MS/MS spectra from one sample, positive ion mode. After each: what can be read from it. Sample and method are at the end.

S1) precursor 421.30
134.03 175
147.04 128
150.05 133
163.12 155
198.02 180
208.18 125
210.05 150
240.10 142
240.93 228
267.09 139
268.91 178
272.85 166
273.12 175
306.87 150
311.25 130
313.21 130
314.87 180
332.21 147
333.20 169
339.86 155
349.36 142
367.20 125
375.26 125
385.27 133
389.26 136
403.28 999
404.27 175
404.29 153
Ion formula probably C25H41O5+. A better scan would help confirm this. It comes off at 7.3 min.

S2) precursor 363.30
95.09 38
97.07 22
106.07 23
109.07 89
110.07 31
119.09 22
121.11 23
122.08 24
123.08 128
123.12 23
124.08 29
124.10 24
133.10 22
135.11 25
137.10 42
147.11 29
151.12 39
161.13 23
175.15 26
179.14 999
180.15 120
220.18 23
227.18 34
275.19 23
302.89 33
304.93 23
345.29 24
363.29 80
Ion formula probably C23H39O3+. Confidence 0.66. It comes off at 8.0 min.

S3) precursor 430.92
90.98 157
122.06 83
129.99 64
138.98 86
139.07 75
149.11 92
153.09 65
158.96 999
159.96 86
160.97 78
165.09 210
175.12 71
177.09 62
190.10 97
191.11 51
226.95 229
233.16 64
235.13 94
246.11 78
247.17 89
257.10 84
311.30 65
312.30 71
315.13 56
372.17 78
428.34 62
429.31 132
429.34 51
Reads as inorganic or metal-containing ion. A better scan would help confirm this. Confidence 0.75. It comes off at 10.3 min.

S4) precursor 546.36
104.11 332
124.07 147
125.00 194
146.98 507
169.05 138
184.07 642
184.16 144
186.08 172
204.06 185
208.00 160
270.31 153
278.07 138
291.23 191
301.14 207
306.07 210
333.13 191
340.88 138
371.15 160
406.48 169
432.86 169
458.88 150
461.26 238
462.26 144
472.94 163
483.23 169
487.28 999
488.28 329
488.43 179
A weak lead: LPC 18:0, C26H54NO7P, [M+Na]+. A better scan would help confirm this. Confidence 0.51. It comes off at 6.8 min.

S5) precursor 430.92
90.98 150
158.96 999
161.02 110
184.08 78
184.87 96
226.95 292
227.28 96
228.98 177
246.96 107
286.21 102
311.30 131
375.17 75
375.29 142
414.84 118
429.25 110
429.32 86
Reads as inorganic or metal-containing ion. Confidence 0.80. It comes off at 9.2 min.

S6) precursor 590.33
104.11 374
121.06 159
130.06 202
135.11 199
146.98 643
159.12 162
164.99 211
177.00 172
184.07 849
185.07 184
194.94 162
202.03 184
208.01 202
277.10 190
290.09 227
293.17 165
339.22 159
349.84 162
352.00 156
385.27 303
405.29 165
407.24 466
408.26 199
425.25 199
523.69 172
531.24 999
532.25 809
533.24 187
Likely the lipid LPC 22:6 (C30H50NO7P, [M+Na]+). A better scan would help confirm this. Confidence 0.73. It comes off at 6.1 min.

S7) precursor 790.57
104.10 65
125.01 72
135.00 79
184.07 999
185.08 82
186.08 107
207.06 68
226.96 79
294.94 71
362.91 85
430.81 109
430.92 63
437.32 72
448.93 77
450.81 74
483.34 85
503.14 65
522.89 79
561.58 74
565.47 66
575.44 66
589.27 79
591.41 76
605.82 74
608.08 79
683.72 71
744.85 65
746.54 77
A weak lead: PC O-38:7, C46H80NO7P, [M+H]+. A better scan would help confirm this. Confidence 0.51. It comes off at 8.6 min.

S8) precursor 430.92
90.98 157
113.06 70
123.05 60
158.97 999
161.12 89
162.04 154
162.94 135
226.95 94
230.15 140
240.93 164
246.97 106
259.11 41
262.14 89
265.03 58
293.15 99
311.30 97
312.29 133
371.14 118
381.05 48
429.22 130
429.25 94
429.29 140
Reads as inorganic or metal-containing ion. A better scan would help confirm this. Confidence 0.70. It comes off at 9.8 min.

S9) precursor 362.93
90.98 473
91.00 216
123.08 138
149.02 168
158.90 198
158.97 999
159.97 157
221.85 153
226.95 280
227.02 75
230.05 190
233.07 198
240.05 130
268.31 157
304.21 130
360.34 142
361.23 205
Reads as inorganic or metal-containing ion. A better scan would help confirm this. Confidence 0.76. It comes off at 10.1 min.

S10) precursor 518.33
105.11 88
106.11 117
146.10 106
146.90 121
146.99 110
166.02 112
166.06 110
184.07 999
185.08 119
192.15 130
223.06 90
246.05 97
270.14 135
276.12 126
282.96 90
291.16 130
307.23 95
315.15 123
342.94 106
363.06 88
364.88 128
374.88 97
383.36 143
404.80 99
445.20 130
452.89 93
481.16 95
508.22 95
Ion formula probably C26H49NO7P+. A better scan would help confirm this. Confidence 0.84. It comes off at 5.8 min.

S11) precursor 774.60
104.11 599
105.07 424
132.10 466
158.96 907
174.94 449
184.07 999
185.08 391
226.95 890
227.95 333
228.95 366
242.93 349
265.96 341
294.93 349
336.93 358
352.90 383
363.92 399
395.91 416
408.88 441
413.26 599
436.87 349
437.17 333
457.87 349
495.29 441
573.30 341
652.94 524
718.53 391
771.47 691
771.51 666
A weak lead: PC 35:1, C43H84NO8P, [M+H]+. It comes off at 9.5 min.

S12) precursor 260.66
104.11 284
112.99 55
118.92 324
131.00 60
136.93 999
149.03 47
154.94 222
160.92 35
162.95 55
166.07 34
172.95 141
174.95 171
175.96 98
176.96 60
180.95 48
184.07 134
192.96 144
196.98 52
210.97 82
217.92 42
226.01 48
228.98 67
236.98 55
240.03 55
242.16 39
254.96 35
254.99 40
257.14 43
Reads as inorganic or metal-containing ion. Confidence 0.80. It comes off at 6.3 min.

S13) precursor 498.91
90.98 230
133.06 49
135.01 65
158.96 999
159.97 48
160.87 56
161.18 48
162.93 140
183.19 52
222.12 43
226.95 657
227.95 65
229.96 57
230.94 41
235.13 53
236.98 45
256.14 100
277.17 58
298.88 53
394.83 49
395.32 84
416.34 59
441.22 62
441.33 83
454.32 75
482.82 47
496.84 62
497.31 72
Reads as inorganic or metal-containing ion. A better scan would help confirm this. Confidence 0.61. It comes off at 10.5 min.

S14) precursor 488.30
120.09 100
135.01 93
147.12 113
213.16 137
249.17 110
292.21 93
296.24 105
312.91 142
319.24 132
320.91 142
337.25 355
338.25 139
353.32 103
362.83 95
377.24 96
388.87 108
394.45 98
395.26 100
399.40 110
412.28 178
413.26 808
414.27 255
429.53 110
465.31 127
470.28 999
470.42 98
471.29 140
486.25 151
Ion formula probably C26H43NNaO6+. A better scan would help confirm this. Confidence 0.71. It comes off at 4.7 min.

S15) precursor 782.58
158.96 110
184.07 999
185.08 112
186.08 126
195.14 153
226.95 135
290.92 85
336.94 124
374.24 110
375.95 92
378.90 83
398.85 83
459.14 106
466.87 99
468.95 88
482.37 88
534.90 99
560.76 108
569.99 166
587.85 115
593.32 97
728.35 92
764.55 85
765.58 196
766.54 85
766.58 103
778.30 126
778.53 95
Composition C44H81NO8P+; not identified further. A better scan would help confirm this. It comes off at 9.2 min.

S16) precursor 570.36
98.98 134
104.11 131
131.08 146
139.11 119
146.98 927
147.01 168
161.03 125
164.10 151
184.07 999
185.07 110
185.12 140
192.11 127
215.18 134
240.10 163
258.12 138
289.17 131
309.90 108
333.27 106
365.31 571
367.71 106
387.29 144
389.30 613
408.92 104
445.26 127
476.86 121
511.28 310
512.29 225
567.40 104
Ion formula probably C30H53NO7P+. A better scan would help confirm this. Confidence 0.60. It comes off at 6.5 min.

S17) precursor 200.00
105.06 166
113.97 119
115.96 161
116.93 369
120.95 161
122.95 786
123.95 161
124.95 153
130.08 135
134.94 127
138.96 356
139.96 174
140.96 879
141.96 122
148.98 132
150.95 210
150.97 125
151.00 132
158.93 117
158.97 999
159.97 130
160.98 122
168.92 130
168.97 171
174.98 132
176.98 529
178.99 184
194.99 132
Reads as inorganic or metal-containing ion. A better scan would help confirm this. Confidence 0.75. It comes off at 4.9 min.

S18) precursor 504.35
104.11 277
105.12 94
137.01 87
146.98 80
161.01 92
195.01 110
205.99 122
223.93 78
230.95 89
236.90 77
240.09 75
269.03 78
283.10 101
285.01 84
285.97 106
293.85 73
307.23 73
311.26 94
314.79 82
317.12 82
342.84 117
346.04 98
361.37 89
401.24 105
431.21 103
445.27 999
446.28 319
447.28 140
Ion formula probably C26H51NO6P+. A better scan would help confirm this. Confidence 0.69. It comes off at 6.4 min.

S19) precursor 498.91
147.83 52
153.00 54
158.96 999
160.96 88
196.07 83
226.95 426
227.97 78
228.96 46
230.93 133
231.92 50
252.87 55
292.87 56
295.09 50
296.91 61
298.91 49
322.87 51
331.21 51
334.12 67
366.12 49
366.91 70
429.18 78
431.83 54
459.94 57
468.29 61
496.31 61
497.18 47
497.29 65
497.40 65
Reads as inorganic or metal-containing ion. A better scan would help confirm this. Confidence 0.69. It comes off at 9.9 min.

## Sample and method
Species: Acropora yongei
Acquired on: maXis
Preparation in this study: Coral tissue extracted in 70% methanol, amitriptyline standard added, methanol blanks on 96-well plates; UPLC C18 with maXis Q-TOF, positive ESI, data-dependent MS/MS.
Method: C18 UPLC, positive ESI, maXis Q-TOF
Extract: 70% methanol
Material: coral tissue extract
Project: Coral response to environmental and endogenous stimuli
